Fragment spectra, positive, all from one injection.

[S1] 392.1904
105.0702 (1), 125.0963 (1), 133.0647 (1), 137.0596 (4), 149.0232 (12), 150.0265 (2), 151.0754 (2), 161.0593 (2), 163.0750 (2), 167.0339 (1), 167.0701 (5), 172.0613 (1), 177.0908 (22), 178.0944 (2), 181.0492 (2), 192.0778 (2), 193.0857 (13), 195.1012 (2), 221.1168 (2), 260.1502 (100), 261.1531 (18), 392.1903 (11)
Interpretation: Reads as magnesium adduct ion (MgC16H33N2O5Cl+). Estimated probability 0.54. RT = 154 s

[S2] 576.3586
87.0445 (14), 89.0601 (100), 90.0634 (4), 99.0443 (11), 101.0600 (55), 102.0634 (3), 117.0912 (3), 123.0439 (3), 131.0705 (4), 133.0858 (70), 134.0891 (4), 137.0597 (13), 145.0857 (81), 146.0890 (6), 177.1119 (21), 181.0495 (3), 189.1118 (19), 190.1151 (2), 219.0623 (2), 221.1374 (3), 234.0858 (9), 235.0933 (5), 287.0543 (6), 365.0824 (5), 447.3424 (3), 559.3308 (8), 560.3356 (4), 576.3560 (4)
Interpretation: Ranked ion formulas (unconfirmed): C25H54NO13+ (score 0.69, explains 78%). Top candidate: [M+NH4]+ of C25H50O13. If C25H54NO13+: main product ions: 559.3308 C25H51O13+, 189.1118 C9H17O4+, 177.1119 C8H17O4+, 145.0857 C7H13O3+, 137.0597 C8H9O2+, 133.0858 C6H13O3+, 101.0600 C5H9O2+, 99.0443 C5H7O2+, 89.0601 C4H9O2+, 87.0445 C4H7O2+. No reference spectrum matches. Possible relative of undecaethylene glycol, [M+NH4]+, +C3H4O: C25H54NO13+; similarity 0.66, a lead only. RT = 157 s

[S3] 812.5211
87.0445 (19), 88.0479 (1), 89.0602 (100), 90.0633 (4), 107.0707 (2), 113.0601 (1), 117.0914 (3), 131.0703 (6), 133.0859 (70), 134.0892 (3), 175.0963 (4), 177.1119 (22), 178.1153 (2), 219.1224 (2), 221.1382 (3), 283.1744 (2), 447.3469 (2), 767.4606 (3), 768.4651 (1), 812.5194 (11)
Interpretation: Ion C36H78NO18+, likely [M+NH4]+ of C36H74O18; structure open. Estimated probability 0.89. RT = 164 s.
Ranked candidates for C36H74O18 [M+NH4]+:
  CCC(COCCOCCOCCOCCOCCO)(COCCOCCOCCOCCOCCO)COCCOCCOCCOCCOCCO: 30%
  CCC(COCCOCCOCCOCCO)(COCCOCCOCCOCCO)COCCOCCOCCOCCOCCOCCOCCO (in silico): 5%
  CCC(CO)(COCCOCCOCCOCCOCCOCCOCCO)COCCOCCOCCOCCOCCOCCOCCOCCO (in silico): 4%
  not listed: 61%
Annotated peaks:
  87.0445 C4H7O2+
  89.0602 C4H9O2+
  131.0703 C6H11O3+
  133.0859 C6H13O3+
  175.0963 C8H15O4+
  177.1119 C8H17O4+
  812.5194 C36H78NO18+ (precursor)

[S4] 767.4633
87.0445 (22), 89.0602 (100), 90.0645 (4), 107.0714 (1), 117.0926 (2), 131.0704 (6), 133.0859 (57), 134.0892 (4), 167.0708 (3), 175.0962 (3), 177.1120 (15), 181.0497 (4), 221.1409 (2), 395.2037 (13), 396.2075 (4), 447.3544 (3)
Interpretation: Likely HO-PEG17-OH, OCCOCCOCCOCCOCCOCCOCCOCCOCCOCCOCCOCCOCCOCCOCCOCCOCCO (C34H70O18, [M+H]+). Likely class: Organooxygen compounds. Estimated probability 0.80. RT = 166 s.
Ranked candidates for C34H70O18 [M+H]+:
  HO-PEG17-OH, OCCOCCOCCOCCOCCOCCOCCOCCOCCOCCOCCOCCOCCOCCOCCOCCOCCO: 80%
  not listed: 20%
Annotated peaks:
  87.0445 C4H7O2+
  89.0602 C4H9O2+ (*CCOCCO)
  131.0704 C6H11O3+
  133.0859 C6H13O3+ (*CCOCCOCCO)
  177.1120 C8H17O4+ (*CCOCCOCCOCCO)

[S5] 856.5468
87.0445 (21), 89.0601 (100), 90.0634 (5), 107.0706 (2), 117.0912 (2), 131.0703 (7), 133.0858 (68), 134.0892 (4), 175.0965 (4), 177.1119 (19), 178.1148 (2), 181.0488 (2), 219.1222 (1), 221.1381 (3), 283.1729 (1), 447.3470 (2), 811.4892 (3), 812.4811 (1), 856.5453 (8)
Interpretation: Tentative composition C38H82NO19+. Estimated probability 0.66. RT = 167 s.
Ranked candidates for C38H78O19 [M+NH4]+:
  CCC(CO)(COCCOCCOCCOCCOCCOCCOCCOCCO)COCCOCCOCCOCCOCCOCCOCCOCCO (in silico): 8%
  OCCOCCOCCOCCOCCOCCOCCOCCOCCCCOCCOCCOCCOCCOCCOCCOCCOCCOCCO: 4%
  not listed: 88%
Annotated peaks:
  87.0445 C4H7O2+
  89.0601 C4H9O2+
  131.0703 C6H11O3+
  133.0858 C6H13O3+
  175.0965 C8H15O4+
  177.1119 C8H17O4+
  856.5453 C38H82NO19+ (precursor)

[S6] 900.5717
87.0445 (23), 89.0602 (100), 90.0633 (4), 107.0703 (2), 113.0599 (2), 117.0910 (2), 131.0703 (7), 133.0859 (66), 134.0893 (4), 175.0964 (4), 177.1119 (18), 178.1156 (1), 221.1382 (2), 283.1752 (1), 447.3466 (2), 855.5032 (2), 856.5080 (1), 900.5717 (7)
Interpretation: Tentative composition C40H86NO20+. Estimated probability 0.51. RT = 170 s.
Annotated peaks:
  87.0445 C4H7O2+
  89.0602 C4H9O2+
  131.0703 C6H11O3+
  133.0859 C6H13O3+
  177.1119 C8H17O4+
  900.5717 C40H86NO20+ (precursor)

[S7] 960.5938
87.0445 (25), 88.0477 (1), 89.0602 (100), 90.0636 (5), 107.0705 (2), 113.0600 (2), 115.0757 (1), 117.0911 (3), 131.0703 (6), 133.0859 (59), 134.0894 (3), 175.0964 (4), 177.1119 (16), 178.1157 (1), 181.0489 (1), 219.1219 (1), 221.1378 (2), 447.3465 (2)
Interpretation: Likely OCCOCCOCCOCCOCCOCCOCCOCCOCCOCCOCCOCCOCCOCCOCCOCCOCCOCCOCCOCCOCCO (C42H86O22, [M+NH4]+). Estimated probability 0.77. RT = 177 s.
Ranked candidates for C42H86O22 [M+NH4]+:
  OCCOCCOCCOCCOCCOCCOCCOCCOCCOCCOCCOCCOCCOCCOCCOCCOCCOCCOCCOCCOCCO: 77%
  not listed: 23%
Annotated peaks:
  87.0445 C4H7O2+
  89.0602 C4H9O2+ (*CCOCCO)
  131.0703 C6H11O3+
  133.0859 C6H13O3+ (*CCOCCOCCO)
  177.1119 C8H17O4+ (*CCOCCOCCOCCO)

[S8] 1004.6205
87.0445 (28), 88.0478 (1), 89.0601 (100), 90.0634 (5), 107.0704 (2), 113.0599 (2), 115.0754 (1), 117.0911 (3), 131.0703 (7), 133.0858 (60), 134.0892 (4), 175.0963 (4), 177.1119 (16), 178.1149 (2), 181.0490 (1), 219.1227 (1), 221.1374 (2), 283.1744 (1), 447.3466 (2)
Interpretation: Likely OCCOCCOCCOCCOCCOCCOCCOCCOCCOCCOCCOCCOCCOCCOCCOCCOCCOCCOCCOCCOCCOCCO (C44H90O23, [M+NH4]+). Estimated probability 0.75. RT = 178 s.
Ranked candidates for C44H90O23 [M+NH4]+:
  OCCOCCOCCOCCOCCOCCOCCOCCOCCOCCOCCOCCOCCOCCOCCOCCOCCOCCOCCOCCOCCOCCO: 75%
  not listed: 25%
Annotated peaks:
  87.0445 C4H7O2+
  89.0601 C4H9O2+ (*CCOCCO)
  131.0703 C6H11O3+
  133.0858 C6H13O3+ (*CCOCCOCCO)
  177.1119 C8H17O4+ (*CCOCCOCCOCCO)

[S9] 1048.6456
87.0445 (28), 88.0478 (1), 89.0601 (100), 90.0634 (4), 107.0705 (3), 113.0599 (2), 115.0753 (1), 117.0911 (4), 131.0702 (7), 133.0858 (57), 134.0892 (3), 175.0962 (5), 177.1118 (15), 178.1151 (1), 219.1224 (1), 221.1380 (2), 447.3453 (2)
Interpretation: Tentatively OCCOCCOCCOCCOCCOCCOCCOCCOCCOCCOCCOCCOCCOCCOCCOCCOCCOCCOCCOCCOCCOCCOCCO (C46H94O24, [M+NH4]+). Estimated probability 0.67. RT = 180 s.
Ranked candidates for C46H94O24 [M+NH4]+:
  OCCOCCOCCOCCOCCOCCOCCOCCOCCOCCOCCOCCOCCOCCOCCOCCOCCOCCOCCOCCOCCOCCOCCO: 67%
  not listed: 33%
Annotated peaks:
  87.0445 C4H7O2+
  89.0601 C4H9O2+
  131.0702 C6H11O3+
  133.0858 C6H13O3+
  175.0962 C8H15O4+
  177.1118 C8H17O4+

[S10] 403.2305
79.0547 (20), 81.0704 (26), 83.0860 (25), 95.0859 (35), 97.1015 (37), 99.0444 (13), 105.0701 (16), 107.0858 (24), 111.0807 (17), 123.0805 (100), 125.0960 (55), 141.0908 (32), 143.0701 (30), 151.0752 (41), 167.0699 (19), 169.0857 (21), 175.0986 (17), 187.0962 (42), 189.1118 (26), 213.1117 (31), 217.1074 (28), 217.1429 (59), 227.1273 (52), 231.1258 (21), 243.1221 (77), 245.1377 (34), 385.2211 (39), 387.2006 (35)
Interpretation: Losses from the precursor: H2O to 385.2211. By mass alone: 143.0701 C7H11O3+, 141.0908 C8H13O2+, 125.0960 C8H13O+, 123.0805 C8H11O+, 111.0807 C7H11O+, 107.0858 C8H11+, 105.0701 C8H9+, 99.0444 C5H7O2+, 97.1015 C7H13+, 95.0859 C7H11+, 83.0860 C6H11+, 81.0704 C6H9+, 79.0547 C6H7+. No formula scored well. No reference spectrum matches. RT = 213 s

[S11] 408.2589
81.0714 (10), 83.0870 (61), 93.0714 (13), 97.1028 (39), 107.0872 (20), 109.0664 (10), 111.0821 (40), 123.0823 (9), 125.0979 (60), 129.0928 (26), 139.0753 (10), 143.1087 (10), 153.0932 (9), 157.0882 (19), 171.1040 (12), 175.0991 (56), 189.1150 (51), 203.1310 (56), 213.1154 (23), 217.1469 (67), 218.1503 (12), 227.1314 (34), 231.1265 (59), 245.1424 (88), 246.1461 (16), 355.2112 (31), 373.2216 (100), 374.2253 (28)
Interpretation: Tentative composition C19H38NO8+. Another ion of the same compound would help confirm this. RT = 215 s

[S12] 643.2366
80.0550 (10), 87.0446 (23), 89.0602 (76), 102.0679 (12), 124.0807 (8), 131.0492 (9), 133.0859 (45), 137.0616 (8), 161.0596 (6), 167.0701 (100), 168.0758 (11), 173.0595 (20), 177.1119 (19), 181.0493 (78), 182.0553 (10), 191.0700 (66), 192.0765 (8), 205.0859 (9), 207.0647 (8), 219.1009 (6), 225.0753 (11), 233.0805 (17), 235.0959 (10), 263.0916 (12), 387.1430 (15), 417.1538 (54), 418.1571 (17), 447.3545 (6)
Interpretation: Ion C33H39O13+, likely [M+H]+ of C33H38O13; structure open. Estimated probability 0.71. RT = 222 s.
Annotated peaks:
  87.0446 C4H7O2+
  89.0602 C4H9O2+
  131.0492 C9H7O+
  133.0859 C6H13O3+
  161.0596 C10H9O2+
  167.0701 C9H11O3+
  173.0595 C11H9O2+
  177.1119 C8H17O4+
  181.0493 C9H9O4+
  191.0700 C11H11O3+
  205.0859 C12H13O3+
  207.0647 C11H11O4+
  219.1009 C13H15O3+
  225.0753 C11H13O5+
  233.0805 C13H13O4+
  235.0959 C13H15O4+
  263.0916 C14H15O5+
  387.1430 C21H23O7+
  417.1538 C22H25O8+

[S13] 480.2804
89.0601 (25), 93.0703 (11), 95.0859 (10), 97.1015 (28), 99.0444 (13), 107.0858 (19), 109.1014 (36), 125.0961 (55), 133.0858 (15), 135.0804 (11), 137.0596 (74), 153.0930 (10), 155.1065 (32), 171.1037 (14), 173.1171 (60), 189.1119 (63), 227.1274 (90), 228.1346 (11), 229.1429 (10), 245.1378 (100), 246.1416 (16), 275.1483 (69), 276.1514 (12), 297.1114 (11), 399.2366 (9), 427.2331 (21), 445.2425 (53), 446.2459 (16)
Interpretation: Tentative composition C22H42NO10+. RT = 225 s.
Annotated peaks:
  89.0601 C4H9O2+
  93.0703 C7H9+
  95.0859 C7H11+
  97.1015 C7H13+
  99.0444 C5H7O2+
  107.0858 C8H11+
  109.1014 C8H13+
  125.0961 C8H13O+
  133.0858 C6H13O3+
  135.0804 C9H11O+
  137.0596 C8H9O2+
  155.1065 C9H15O2+
  171.1037 C12H13N+•
  173.1171 C9H17O3+
  189.1119 C9H17O4+
  227.1274 C12H19O4+
  229.1429 C12H21O4+
  245.1378 C12H21O5+
  275.1483 C13H23O6+
  399.2366 C21H35O7+ (loss of CH7NO3)
  427.2331 C22H35O8+ (loss of 2 H2O + NH3)
  445.2425 C22H37O9+ (loss of H2O + NH3)

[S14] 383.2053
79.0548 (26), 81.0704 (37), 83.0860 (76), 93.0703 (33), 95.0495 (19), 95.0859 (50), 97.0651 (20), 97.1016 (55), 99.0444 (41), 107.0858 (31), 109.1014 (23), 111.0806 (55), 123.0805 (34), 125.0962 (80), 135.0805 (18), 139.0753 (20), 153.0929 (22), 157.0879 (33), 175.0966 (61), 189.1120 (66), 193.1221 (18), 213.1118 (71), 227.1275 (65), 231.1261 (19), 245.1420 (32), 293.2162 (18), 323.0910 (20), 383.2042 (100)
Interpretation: By mass alone: 135.0805 C9H11O+, 125.0962 C8H13O+, 123.0805 C8H11O+, 111.0806 C7H11O+, 109.1014 C8H13+, 107.0858 C8H11+, 99.0444 C5H7O2+, 97.1016 C7H13+, 97.0651 C6H9O+, 95.0859 C7H11+, 95.0495 C6H7O+, 93.0703 C7H9+, 83.0860 C6H11+, 81.0704 C6H9+, 79.0548 C6H7+. Ranked ion formulas (unconfirmed): C20H31O7+ (score 0.50, explains 88%). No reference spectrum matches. RT = 226 s

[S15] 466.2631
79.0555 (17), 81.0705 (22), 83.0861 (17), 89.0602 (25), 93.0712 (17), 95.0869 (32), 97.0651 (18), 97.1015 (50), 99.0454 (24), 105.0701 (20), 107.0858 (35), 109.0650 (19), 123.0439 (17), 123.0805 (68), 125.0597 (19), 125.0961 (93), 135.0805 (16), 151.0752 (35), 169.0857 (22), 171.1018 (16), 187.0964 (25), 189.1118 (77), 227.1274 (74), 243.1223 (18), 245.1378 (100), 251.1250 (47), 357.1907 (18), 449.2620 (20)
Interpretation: Tentative composition C21H40NO10+. Another ion of the same compound would help confirm this. Estimated probability 0.60. RT = 226 s.
Annotated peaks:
  81.0705 C6H9+
  83.0861 C6H11+
  89.0602 C4H9O2+
  97.0651 C6H9O+
  97.1015 C7H13+
  105.0701 C8H9+
  107.0858 C8H11+
  109.0650 C7H9O+
  123.0439 C7H7O2+
  123.0805 C8H11O+
  125.0597 C7H9O2+
  125.0961 C8H13O+
  135.0805 C9H11O+
  151.0752 C9H11O2+
  169.0857 C9H13O3+
  171.1018 C9H15O3+
  187.0964 C9H15O4+
  189.1118 C9H17O4+
  227.1274 C12H19O4+
  243.1223 C12H19O5+
  245.1378 C12H21O5+
  357.1907 C18H29O7+

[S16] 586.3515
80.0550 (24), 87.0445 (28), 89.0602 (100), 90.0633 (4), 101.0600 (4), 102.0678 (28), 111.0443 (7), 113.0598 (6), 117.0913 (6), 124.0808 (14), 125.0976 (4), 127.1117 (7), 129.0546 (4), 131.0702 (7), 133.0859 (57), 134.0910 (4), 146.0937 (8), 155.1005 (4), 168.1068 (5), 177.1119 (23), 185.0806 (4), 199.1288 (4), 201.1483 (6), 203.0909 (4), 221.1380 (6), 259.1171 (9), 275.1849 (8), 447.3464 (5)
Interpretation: By mass alone: 133.0859 C6H13O3+, 131.0702 C6H11O3+, 127.1117 C8H15O+, 117.0913 C6H13O2+, 113.0598 C6H9O2+, 111.0443 C6H7O2+, 89.0602 C4H9O2+, 87.0445 C4H7O2+. No formula scored well. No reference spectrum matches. RT = 236 s

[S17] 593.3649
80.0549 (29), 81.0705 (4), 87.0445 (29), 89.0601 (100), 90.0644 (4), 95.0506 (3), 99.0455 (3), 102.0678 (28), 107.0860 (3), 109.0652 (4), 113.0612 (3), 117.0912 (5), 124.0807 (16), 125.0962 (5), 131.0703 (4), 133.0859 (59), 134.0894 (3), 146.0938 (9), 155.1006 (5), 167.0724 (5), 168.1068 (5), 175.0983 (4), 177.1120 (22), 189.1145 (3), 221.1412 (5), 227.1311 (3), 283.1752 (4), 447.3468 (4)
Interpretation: By mass alone: 133.0859 C6H13O3+, 117.0912 C6H13O2+, 89.0601 C4H9O2+, 87.0445 C4H7O2+. No formula scored well. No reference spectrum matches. RT = 243 s

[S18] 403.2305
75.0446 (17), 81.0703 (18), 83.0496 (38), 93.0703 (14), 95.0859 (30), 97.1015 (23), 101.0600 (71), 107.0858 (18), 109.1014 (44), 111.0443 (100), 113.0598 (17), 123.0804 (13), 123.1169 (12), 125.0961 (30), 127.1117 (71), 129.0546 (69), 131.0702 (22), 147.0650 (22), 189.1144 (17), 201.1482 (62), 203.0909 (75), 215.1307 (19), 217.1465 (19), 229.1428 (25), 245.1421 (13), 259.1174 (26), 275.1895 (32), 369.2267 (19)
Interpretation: Ion C20H35O8+, likely [M+H]+ of C20H34O8; structure open. Estimated probability 0.72. RT = 257 s.
Annotated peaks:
  75.0446 C3H7O2+
  81.0703 C6H9+
  83.0496 C5H7O+
  93.0703 C7H9+
  95.0859 C7H11+
  97.1015 C7H13+
  101.0600 C5H9O2+
  107.0858 C8H11+
  109.1014 C8H13+
  111.0443 C6H7O2+
  113.0598 C6H9O2+
  123.0804 C8H11O+
  123.1169 C9H15+
  125.0961 C8H13O+
  127.1117 C8H15O+
  129.0546 C6H9O3+
  131.0702 C6H11O3+
  147.0650 C6H11O4+
  201.1482 C11H21O3+
  203.0909 C9H15O5+
  229.1428 C12H21O4+
  259.1174 C12H19O6+

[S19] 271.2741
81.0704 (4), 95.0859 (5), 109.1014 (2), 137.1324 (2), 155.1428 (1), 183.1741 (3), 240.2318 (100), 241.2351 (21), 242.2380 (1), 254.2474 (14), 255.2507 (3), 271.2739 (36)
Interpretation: [M+H]+ of C16H34N2O; a weak lead is N-[3-(methylamino)propyl]dodecanamide, CCCCCCCCCCCC(=O)NCCCNC or something close to it. Estimated probability 0.66. RT = 261 s.
Ranked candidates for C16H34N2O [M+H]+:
  N-[3-(methylamino)propyl]dodecanamide, CCCCCCCCCCCC(=O)NCCCNC: 66%
  not listed: 34%
Annotated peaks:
  95.0859 C7H11+
  240.2318 C15H30NO+ (loss of CH5N)
  254.2474 C16H32NO+ (loss of NH3)
  271.2739 C16H35N2O+ (precursor)

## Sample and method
Sample origin: Homo sapiens
Instrument: Q Exactive
Study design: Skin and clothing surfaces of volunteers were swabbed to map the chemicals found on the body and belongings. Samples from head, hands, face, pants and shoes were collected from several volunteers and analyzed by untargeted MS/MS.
Preparation in this study: Prewashed swabs wetted with 50% ethanol; extracts analyzed by data dependent LC-MS/MS on a Q Exactive.
Material: skin and surface swab
Extract: 50% ethanol swab
Study: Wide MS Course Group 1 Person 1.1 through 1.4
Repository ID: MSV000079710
